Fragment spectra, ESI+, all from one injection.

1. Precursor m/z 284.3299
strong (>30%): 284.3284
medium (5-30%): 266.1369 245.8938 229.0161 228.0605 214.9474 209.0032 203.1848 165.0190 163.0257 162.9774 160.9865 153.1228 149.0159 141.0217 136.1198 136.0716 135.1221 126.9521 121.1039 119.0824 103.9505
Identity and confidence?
Tentative composition C19H42N+. Much of the strong signal is not assigned to this ion. Retention time: 31 s.

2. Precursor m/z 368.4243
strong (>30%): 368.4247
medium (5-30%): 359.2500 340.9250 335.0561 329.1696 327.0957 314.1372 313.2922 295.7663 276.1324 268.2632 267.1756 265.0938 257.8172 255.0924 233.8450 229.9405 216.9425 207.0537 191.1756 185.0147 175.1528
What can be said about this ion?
Tentative composition C25H54N+. Retention time: 32 s.

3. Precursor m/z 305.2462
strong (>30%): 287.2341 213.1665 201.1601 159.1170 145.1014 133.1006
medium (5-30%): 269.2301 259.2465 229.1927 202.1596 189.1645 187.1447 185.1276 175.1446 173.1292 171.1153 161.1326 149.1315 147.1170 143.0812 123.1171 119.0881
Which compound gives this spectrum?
Precursor loses H2O to 287.2341. Assigned ions: 287.2341 C20H31O+, 159.1170 C12H15+. The ion is C20H33O2+. Much of the strong signal is not assigned to this ion. Retention time: 445 s.

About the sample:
MS platform: maXis
Study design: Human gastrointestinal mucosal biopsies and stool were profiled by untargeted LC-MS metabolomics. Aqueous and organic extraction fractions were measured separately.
Run type: blank
Method: aqueous extract, maXis
Dataset: Human dataset
Repository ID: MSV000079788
